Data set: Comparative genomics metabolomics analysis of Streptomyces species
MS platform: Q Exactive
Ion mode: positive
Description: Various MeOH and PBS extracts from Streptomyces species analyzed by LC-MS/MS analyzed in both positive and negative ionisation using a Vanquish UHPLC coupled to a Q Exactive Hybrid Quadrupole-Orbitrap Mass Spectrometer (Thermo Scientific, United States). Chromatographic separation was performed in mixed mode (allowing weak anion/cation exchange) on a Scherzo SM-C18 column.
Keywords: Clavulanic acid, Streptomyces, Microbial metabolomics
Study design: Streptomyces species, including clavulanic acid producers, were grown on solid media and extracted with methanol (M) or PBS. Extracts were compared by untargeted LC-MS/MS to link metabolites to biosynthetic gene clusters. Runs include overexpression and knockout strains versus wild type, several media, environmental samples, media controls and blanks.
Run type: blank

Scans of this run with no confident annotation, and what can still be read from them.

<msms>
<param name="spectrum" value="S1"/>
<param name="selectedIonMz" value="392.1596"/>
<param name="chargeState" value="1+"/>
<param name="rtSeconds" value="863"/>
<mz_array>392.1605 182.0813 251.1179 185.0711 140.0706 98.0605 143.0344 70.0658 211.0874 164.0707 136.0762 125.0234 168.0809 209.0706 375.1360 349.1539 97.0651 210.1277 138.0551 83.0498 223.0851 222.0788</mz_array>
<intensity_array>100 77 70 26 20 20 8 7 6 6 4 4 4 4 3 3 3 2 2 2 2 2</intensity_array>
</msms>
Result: Ion formula probably C22H22N3O4+. Confidence 0.50.
Peaks:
- 70.0658: C4H8N+
- 98.0605: C5H8NO+
- 125.0234: C6H5O3+
- 136.0762: C8H10NO+
- 140.0706: C7H10NO2+
- 143.0344: C6H7O4+
- 164.0707: C9H10NO2+
- 168.0809: C12H10N+
- 182.0813: C9H12NO3+
- 185.0711: C11H9N2O+
- 209.0706: C13H9N2O+ (loss of C9H13NO3)
- 211.0874: C13H11N2O+ (loss of C9H11NO3)
- 251.1179: C16H15N2O+ (loss of C6H7NO3)
- 375.1360: C22H19N2O4+ (loss of NH3)
- 392.1605: precursor

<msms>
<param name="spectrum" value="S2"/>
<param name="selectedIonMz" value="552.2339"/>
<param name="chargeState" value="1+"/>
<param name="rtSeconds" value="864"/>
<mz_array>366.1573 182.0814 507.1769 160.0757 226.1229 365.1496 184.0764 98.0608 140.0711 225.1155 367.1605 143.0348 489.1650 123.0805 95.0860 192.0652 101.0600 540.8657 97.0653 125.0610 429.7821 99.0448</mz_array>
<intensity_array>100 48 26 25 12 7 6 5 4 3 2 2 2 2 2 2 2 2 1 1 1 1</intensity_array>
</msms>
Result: Tentative formulas, best first: C25H40NNaO9P+ (score 0.46, explains 95%). Precursor loses C2H7N to 507.1769. Fragments with one fitting formula: 98.0608 C5H8NO+.

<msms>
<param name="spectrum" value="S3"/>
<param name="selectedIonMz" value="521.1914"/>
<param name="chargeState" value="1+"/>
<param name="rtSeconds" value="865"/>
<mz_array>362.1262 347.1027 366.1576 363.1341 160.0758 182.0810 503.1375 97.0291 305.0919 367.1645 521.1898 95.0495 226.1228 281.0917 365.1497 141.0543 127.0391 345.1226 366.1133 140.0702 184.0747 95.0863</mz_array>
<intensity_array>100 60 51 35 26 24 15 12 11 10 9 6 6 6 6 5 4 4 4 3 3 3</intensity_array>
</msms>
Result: Fragments with one fitting formula: 97.0291 C5H5O2+, 95.0495 C6H7O+.

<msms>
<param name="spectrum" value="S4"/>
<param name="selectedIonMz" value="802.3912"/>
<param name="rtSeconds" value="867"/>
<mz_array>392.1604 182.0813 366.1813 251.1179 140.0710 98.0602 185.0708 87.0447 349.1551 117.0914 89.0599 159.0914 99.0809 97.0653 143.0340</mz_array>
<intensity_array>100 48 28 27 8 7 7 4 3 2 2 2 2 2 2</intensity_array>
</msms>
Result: Fragments with one fitting formula: 140.0710 C7H10NO2+, 98.0602 C5H8NO+.

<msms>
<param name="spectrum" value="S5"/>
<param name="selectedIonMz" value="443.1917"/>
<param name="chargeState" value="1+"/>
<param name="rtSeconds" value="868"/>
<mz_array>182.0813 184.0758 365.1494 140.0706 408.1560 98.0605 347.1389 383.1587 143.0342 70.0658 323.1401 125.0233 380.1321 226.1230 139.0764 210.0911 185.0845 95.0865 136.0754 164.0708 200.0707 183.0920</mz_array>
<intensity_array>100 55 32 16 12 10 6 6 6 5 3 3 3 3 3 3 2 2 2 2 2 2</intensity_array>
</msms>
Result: Precursor loses H2O + NH3 to 408.1560. Fragments with one fitting formula: 98.0605 C5H8NO+, 70.0658 C4H8N+.

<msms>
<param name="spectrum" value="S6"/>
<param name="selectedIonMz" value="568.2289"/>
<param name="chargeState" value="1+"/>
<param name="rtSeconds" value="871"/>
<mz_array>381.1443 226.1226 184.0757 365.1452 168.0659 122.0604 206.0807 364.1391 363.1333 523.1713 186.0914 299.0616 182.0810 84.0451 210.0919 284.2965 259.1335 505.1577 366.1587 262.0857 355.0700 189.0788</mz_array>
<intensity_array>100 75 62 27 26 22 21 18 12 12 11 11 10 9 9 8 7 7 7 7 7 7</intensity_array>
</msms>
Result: Tentative formulas, best first: C29H34N3O9+ (score 0.16, explains 85%). Precursor loses C2H7N to 523.1713. Fragments with one fitting formula: 168.0659 C8H10NO3+, 122.0604 C7H8NO+, 84.0451 C4H6NO+.

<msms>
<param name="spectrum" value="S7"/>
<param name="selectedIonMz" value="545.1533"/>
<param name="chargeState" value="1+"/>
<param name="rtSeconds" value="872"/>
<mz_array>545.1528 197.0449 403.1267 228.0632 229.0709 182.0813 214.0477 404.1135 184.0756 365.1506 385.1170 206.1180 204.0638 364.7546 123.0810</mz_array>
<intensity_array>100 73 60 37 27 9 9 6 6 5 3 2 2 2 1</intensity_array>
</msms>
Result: Tentative formulas, best first: C27H26N2NaO9+ (score 0.33, explains 97%).

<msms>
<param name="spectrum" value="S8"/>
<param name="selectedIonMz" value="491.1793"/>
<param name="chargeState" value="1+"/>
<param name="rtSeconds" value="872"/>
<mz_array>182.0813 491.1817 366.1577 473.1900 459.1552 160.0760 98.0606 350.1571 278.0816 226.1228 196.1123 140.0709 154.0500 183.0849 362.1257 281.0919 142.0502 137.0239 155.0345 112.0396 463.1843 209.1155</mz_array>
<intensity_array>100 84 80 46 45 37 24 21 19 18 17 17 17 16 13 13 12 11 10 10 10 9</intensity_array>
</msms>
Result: Probably not a sample metabolite as such: calcium adduct ion, CaC18H33N3O10+. Confidence 0.53.

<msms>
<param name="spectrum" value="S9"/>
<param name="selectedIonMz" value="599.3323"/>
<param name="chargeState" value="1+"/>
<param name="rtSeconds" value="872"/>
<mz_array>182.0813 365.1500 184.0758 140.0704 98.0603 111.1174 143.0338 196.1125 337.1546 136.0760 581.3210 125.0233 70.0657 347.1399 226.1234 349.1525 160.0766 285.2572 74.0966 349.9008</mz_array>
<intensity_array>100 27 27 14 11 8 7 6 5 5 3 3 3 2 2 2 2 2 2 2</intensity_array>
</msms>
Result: Ion formula probably C33H47N2O8+. Confidence 0.76.
Peaks:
- 98.0603: C5H8NO+
- 111.1174: C8H15+
- 136.0760: C8H10NO+
- 140.0704: C7H10NO2+
- 143.0338: C6H7O4+
- 182.0813: C9H12NO3+
- 184.0758: C12H10NO+
- 196.1125: C14H14N+
- 337.1546: C20H21N2O3+
- 365.1500: C21H21N2O4+

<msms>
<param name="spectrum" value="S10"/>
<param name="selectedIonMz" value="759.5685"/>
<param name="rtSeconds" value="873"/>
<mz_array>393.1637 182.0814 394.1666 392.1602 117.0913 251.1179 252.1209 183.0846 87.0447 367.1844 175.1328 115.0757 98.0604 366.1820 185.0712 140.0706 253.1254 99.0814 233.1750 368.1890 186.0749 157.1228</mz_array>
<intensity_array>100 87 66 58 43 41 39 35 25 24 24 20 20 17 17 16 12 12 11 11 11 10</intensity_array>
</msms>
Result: Fragments with one fitting formula: 157.1228 C9H17O2+, 117.0913 C6H13O2+, 115.0757 C6H11O2+, 99.0814 C6H11O+, 98.0604 C5H8NO+, 87.0447 C4H7O2+.

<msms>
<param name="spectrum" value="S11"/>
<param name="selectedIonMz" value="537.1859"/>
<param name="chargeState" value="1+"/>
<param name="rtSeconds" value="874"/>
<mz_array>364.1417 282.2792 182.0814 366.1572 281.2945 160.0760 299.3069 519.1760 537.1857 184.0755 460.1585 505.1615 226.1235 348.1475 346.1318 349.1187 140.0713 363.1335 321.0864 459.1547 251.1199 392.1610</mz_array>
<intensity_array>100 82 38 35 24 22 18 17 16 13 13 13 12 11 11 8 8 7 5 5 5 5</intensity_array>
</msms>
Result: Precursor loses H2O to 519.1760, CH4O to 505.1615. Fragments with one fitting formula: 140.0713 C7H10NO2+.

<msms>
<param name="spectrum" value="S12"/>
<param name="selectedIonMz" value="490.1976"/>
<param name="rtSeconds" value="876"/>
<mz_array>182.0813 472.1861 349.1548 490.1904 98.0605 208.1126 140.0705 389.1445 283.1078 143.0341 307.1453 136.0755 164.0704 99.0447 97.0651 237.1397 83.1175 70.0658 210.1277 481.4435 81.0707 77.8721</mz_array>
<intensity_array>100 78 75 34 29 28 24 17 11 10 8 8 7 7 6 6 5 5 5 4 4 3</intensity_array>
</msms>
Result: Fragments with one fitting formula: 99.0447 C5H7O2+, 98.0605 C5H8NO+, 97.0651 C6H9O+, 70.0658 C4H8N+.

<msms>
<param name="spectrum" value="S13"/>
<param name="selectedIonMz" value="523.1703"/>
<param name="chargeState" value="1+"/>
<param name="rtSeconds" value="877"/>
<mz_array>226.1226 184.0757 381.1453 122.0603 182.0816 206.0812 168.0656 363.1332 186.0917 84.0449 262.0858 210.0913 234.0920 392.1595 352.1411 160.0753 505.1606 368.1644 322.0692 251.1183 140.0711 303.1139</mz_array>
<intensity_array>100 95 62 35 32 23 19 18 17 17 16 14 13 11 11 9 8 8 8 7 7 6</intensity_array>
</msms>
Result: Tentative formulas, best first: C27H27N2O9+ (score 0.38, explains 92%). Fragments with one fitting formula: 140.0711 C7H10NO2+, 122.0603 C7H8NO+, 84.0449 C4H6NO+. Possible markers: 84.0449 (glutamate or glutamine fragment).

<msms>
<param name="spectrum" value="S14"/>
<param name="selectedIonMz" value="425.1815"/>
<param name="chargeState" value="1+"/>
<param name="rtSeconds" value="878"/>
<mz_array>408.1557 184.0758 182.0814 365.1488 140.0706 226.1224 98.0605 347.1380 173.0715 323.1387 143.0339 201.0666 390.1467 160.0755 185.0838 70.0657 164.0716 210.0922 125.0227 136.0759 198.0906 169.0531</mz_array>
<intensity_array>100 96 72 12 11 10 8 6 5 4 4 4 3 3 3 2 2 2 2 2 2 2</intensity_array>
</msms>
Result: Tentative formulas, best first: C18H31N2NaO6P+ (score 0.13, explains 95%). Precursor loses NH3 to 408.1557. Fragments with one fitting formula: 98.0605 C5H8NO+.

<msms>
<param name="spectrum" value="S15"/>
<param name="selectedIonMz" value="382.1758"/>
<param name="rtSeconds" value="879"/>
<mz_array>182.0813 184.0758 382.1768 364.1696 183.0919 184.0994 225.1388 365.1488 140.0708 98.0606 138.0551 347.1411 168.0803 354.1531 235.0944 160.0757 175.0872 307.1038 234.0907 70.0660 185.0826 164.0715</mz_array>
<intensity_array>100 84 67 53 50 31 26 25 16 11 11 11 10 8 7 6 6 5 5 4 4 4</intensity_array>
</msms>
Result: Fragments with one fitting formula: 140.0708 C7H10NO2+, 138.0551 C7H8NO2+, 98.0606 C5H8NO+.

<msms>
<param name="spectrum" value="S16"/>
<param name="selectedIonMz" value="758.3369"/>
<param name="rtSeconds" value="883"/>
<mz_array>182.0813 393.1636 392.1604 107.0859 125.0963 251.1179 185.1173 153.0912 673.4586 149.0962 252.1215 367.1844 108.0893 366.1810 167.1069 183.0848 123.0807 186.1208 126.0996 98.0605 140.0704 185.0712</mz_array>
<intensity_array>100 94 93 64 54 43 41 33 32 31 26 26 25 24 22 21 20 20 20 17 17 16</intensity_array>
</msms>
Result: Fragments with one fitting formula: 125.0963 C8H13O+, 123.0807 C8H11O+, 107.0859 C8H11+, 98.0605 C5H8NO+.

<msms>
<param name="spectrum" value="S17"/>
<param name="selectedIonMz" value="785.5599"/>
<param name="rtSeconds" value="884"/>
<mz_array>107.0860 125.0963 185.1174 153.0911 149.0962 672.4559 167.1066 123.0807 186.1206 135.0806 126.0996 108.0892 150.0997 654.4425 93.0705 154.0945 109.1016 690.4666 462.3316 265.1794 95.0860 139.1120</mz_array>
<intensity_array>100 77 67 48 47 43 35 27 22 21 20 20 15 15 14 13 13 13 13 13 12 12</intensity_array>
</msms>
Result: C43H78NO11+; most likely C43H74O11 as [M+NH4]+. No structure assigned. What was isolated is the M+1 isotope of that ion. Confidence 0.88.

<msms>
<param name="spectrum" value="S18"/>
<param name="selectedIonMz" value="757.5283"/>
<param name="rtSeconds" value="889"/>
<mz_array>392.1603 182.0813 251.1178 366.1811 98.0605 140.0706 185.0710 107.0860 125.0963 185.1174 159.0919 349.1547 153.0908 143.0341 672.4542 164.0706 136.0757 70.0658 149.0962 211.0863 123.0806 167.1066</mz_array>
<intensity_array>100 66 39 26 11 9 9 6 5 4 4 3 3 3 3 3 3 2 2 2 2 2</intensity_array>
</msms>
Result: Ion formula probably C41H74NO11+. What was isolated is the M+1 isotope of that ion.

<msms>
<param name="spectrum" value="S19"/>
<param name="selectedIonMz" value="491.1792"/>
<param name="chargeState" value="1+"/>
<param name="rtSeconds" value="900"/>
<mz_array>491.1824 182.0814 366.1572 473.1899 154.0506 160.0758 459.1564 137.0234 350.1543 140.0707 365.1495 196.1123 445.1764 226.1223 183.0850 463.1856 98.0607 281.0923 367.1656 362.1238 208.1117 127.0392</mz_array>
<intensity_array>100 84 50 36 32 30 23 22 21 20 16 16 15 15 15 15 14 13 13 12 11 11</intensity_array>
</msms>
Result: Probably not a sample metabolite as such: calcium adduct ion, CaC18H33N3O10+. Confidence 0.53.

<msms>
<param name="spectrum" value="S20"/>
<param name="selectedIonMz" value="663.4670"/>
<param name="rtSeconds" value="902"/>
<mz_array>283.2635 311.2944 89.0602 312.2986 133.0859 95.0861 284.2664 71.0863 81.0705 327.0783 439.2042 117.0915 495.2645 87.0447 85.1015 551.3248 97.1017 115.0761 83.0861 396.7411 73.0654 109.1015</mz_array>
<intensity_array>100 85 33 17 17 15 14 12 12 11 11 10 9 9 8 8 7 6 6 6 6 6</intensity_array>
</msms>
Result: Tentative formulas, best first: C35H67O11+ (score 0.63, explains 71%); C33H68NaO11+ (score 0.09, explains 75%). The first would be C35H66O11 as [M+H]+. Assuming C35H67O11+: fragments: 311.2944 C20H39O2+, 283.2635 C18H35O2+, 133.0859 C6H13O3+, 117.0915 C6H13O2+, 115.0761 C6H11O2+, 109.1015 C8H13+, 97.1017 C7H13+, 95.0861 C7H11+, 89.0602 C4H9O2+, 87.0447 C4H7O2+, 85.1015 C6H13+, 83.0861 C6H11+, 81.0705 C6H9+, 73.0654 C4H9O+, 71.0863 C5H11+.

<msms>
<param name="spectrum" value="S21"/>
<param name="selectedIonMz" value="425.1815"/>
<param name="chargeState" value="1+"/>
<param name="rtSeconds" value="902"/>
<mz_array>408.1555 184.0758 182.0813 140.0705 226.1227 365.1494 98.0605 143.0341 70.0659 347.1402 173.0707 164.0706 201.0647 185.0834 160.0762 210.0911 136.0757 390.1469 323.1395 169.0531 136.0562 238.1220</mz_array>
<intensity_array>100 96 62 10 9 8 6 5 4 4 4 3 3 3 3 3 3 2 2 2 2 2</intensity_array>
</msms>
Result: Tentative formulas, best first: C22H25N4O5+ (score 0.76, explains 94%). The first would be C22H24N4O5 as [M+H]+. Assuming C22H25N4O5+: assigned ions: 408.1555 C22H22N3O5+, 365.1494 C21H21N2O4+, 347.1402 C21H19N2O3+, 226.1227 C15H16NO+, 184.0758 C12H10NO+, 182.0813 C9H12NO3+, 143.0341 C6H7O4+, 140.0705 C7H10NO2+, 98.0605 C5H8NO+, 70.0659 C4H8N+. Precursor loses NH3 to 408.1555.

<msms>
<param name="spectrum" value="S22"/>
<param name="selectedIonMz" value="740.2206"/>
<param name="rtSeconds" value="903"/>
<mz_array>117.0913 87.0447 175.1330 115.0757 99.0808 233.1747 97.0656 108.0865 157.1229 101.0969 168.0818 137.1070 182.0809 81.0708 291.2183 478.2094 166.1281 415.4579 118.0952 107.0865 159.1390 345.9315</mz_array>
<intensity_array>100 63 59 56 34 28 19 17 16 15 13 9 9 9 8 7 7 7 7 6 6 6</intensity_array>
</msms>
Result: Fragments with one fitting formula: 168.0818 C12H10N+, 159.1390 C9H19O2+, 157.1229 C9H17O2+, 117.0913 C6H13O2+, 115.0757 C6H11O2+, 101.0969 C6H13O+, 99.0808 C6H11O+, 97.0656 C6H9O+, 87.0447 C4H7O2+.
